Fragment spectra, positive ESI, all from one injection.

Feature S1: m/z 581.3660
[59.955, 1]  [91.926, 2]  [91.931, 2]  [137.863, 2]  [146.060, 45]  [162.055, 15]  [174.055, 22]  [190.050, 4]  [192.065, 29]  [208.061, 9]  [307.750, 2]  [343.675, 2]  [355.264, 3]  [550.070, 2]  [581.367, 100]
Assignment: Composition C30H54NaO9+; not identified further. This ion alone may not settle the call. Much of the strong signal is not assigned to this ion. Eluted at 5.6 min.

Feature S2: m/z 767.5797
[81.070, 6](C6H9+)  [95.086, 6](C7H11+)  [107.086, 5](C8H11+)  [121.101, 6](C9H13+)  [135.117, 8](C10H15+)  [147.117, 6](C11H15+)  [149.133, 6](C11H17+)  [161.133, 7](C12H17+)  [175.148, 6](C13H19+)  [195.138, 6](C12H19O2+)  [215.180, 9](C16H23+)  [221.153, 5](C14H21O2+)  [229.195, 5](C17H25+)  [243.210, 5](C18H27+)  [321.257, 7](C24H33+)  [339.269, 13](C24H35O+)  [357.279, 100](C24H37O2+)  [358.283, 14]
Assignment: Tentatively CC(CCC(=O)OC1CCC2(C)C(CCC3C2CC(O)C2(C)C(C(C)CCC(=O)O)CCC32)C1)C1CCC2C3CCC4CC(O)CCC4(C)C3CC(O)C12C or a related isomer (C48H78O7, [M+H]+). Class: Steroids and steroid derivatives. Eluted at 5.8 min.

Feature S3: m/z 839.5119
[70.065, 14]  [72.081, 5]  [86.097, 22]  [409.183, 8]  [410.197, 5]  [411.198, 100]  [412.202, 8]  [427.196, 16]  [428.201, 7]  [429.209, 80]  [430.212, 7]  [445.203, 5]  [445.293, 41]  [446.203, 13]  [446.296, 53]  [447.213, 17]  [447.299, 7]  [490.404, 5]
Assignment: Low-mass fragments fit 86.097 C5H12N+, 72.081 C4H10N+, 70.065 C4H8N+. Possible markers: 86.097 (leucine or isoleucine immonium). Formula: undetermined. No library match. Eluted at 5.8 min.

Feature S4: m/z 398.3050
[81.070, 16](C6H9+)  [95.085, 12](C7H11+)  [107.085, 12](C8H11+)  [109.101, 12](C8H13+)  [121.101, 10](C9H13+)  [135.117, 14](C10H15+)  [149.133, 14](C11H17+)  [161.133, 15](C12H17+)  [175.148, 14](C13H19+)  [189.163, 12](C14H21+)  [195.138, 15](C12H19O2+)  [215.180, 15](C16H23+)  [229.195, 12](C17H25+)  [243.210, 12](C18H27+)  [321.257, 20](C24H33+)  [339.268, 32](C24H35O+)  [357.279, 100](C24H37O2+)  [358.283, 16]
Assignment: Best ion formula, uncertain: C26H40NO2+. Eluted at 5.8 min.
Chance of each structure for C26H43NO4 [M+H-2H2O]+: CC(=O)NC1CC2CC(O)CCC2(C)C2CCC3(C)C(C(C)CCC(=O)O)CCC3C12, p=0.10; CC(=O)NC1CCC2(C)C(C1)CC(O)C1C2CCC2(C)C(C(C)CCC(=O)O)CCC12 (in silico), p=0.07; none of these, p=0.83

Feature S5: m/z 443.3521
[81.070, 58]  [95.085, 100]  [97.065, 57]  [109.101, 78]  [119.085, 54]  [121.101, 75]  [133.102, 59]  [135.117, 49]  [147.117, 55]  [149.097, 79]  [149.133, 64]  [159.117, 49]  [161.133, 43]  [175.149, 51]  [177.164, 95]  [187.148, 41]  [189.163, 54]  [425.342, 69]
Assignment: Losses from the precursor: H2O to 425.342. Low-mass fragments fit 161.133 C12H17+, 159.117 C12H15+, 149.133 C11H17+, 149.097 C10H13O+, 147.117 C11H15+, 135.117 C10H15+, 133.102 C10H13+, 121.101 C9H13+, 119.085 C9H11+, 109.101 C8H13+, 95.085 C7H11+, 81.070 C6H9+. Formula: undetermined. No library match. Eluted at 5.8 min.

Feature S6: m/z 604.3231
[81.034, 3]  [98.984, 25]  [109.028, 17](C6H5O2+)  [127.039, 7](C6H7O3+)  [140.068, 2]  [155.010, 14]  [173.021, 4]  [207.005, 13]  [214.048, 100](C10H9NNaO3+)  [215.052, 7]  [281.042, 4](C14H10NaO5+)  [317.063, 3]  [413.265, 22](C24H38NaO4+)  [604.324, 27](C34H47NNaO7+ precursor)
Assignment: Likely formula C34H47NO7 ([M+Na]+, ion C34H47NNaO7+). This scan alone may not settle the call. Eluted at 5.9 min.
Chance of each structure for C34H47NO7 [M+Na]+: CC(CCC(=O)O)C1CCC2C3C(O)CC4CC(OC(=O)CC5C(=O)Nc6ccccc65)CCC4(C)C3CC(O)C12C (in silico), p=0.14; none of these, p=0.86

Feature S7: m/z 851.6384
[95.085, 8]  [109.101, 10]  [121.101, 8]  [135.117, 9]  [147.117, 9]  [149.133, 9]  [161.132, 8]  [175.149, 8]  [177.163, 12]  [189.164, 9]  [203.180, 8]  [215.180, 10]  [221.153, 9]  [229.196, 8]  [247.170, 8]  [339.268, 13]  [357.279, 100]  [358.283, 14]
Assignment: Low-mass fragments fit 161.132 C12H17+, 149.133 C11H17+, 147.117 C11H15+, 135.117 C10H15+, 121.101 C9H13+, 109.101 C8H13+, 95.085 C7H11+. Formula: undetermined. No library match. Eluted at 5.9 min.

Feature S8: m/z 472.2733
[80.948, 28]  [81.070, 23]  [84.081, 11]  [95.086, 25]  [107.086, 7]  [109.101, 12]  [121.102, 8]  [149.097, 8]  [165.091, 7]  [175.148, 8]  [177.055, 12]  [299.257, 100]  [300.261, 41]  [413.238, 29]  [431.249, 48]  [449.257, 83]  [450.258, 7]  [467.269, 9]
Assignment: Low-mass fragments fit 149.097 C10H13O+, 121.102 C9H13+, 109.101 C8H13+, 107.086 C8H11+, 95.086 C7H11+, 84.081 C5H10N+, 81.070 C6H9+. Formula: undetermined. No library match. Eluted at 6.0 min.

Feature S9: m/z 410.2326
[95.086, 5](C7H11+)  [121.101, 5](C9H13+)  [135.117, 6](C10H15+)  [147.117, 5](C11H15+)  [149.133, 4](C11H17+)  [161.133, 5](C12H17+)  [170.118, 8](C9H16NO2+)  [175.149, 4](C13H19+)  [227.143, 5](C16H19O+)  [229.159, 21](C16H21O+)  [339.268, 8]  [356.266, 7]  [357.279, 48]  [358.282, 6]  [364.227, 100](C24H30NO2+)  [365.231, 15]  [392.223, 48](C25H30NO3+)  [393.225, 8]
Assignment: Best ion formula, uncertain: C25H32NO4+. Eluted at 6.1 min.

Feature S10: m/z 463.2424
[81.070, 29](C6H9+)  [95.086, 15](C7H11+)  [109.101, 15](C8H13+)  [121.101, 12](C9H13+)  [126.022, 13]  [149.096, 100](C10H13O+)  [159.116, 9](C12H15+)  [164.986, 10]  [171.081, 7](C12H11O+)  [176.993, 42](C3H7NaO5P+)  [240.090, 9]  [251.029, 13](C6H13NaO7P+)  [457.441, 8]  [463.245, 48](C20H41NaO8P+ precursor)
Assignment: Likely the lipid LPG O-14:1 (C20H41O8P, [M+Na]+). Eluted at 6.1 min.

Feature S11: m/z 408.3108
[81.070, 3]  [90.977, 3]  [95.085, 7](C7H11+)  [109.101, 3]  [121.101, 3]  [130.050, 6]  [133.101, 3]  [135.117, 4]  [147.117, 6](C11H15+)  [159.117, 4](C12H15+)  [213.164, 9](C16H21+)  [319.243, 12](C24H31+)  [337.252, 46](C24H33O+)  [338.256, 3]  [355.264, 100](C24H35O2+)  [356.267, 12]  [373.274, 31](C24H37O3+)  [408.311, 7](C24H42NO4+ precursor)
Assignment: Tentatively 7alpha-hydroxy-3-oxo-5beta-cholan-24-oate, CC(CCC(=O)O)C1CCC2C3C(O)CC4CC(=O)CCC4(C)C3CCC12C or a related isomer (C24H38O4, [M+NH4]+). Class: Steroids and steroid derivatives. Eluted at 6.1 min.
Chance of each structure for C24H38O4 [M+NH4]+: Apocholic acid, CC(CCC(=O)O)C1CCC2=C3CCC4CC(O)CCC4(C)C3CC(O)C21C, p=0.30; 7alpha-hydroxy-3-oxo-5beta-cholan-24-oate, CC(CCC(=O)O)C1CCC2C3C(O)CC4CC(=O)CCC4(C)C3CCC12C, p=0.12; none of these, p=0.58

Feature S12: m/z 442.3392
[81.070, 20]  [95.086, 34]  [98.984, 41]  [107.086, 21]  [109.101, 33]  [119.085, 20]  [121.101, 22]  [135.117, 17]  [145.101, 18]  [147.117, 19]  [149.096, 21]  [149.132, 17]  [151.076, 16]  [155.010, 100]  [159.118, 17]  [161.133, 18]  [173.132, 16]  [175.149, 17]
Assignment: Composition C29H45O3+; not identified further. What was isolated is the M+1 isotope of that ion. Eluted at 6.1 min.

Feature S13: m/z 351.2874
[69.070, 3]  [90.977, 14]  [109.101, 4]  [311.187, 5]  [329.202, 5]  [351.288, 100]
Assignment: Low-mass fragments fit 109.101 C8H13+, 69.070 C5H9+. Formula: undetermined. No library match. Eluted at 6.1 min.

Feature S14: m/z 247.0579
[75.044, 3]  [98.984, 100](H4O4P+)  [124.087, 17]  [159.117, 2]  [173.021, 43](C3H10O6P+)  [229.086, 2]  [236.002, 2]  [247.058, 3](C6H16O8P+ precursor)
Assignment: [M+H]+ of C6H15O8P, probably glycero-3-phospho-(1'-glycerol), O=P(O)(OCC(O)CO)OCC(O)CO. Eluted at 6.1 min.
Chance of each structure for C6H15O8P [M+H]+: glycero-3-phospho-(1'-glycerol), O=P(O)(OCC(O)CO)OCC(O)CO, p=0.71; O=P(O)(OCC(O)CO)OC(CO)CO, p=0.04; none of these, p=0.25

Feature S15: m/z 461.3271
[81.070, 10](C6H9+)  [93.070, 7](C7H9+)  [95.086, 11](C7H11+)  [107.086, 10](C8H11+)  [109.102, 8](C8H13+)  [121.101, 8](C9H13+)  [126.022, 6]  [135.117, 8](C10H15+)  [136.121, 4]  [149.096, 9](C10H13O+)  [150.100, 6]  [151.075, 100](C9H11O2+)  [165.091, 8](C10H13O2+)  [191.106, 35](C12H15O2+)  [205.122, 6](C13H17O2+)  [288.291, 5]  [337.256, 5]  [369.878, 5]
Assignment: Likely formula C28H44O5 ([M+H]+, ion C28H45O5+). Class: Prenol lipids. Eluted at 6.2 min.
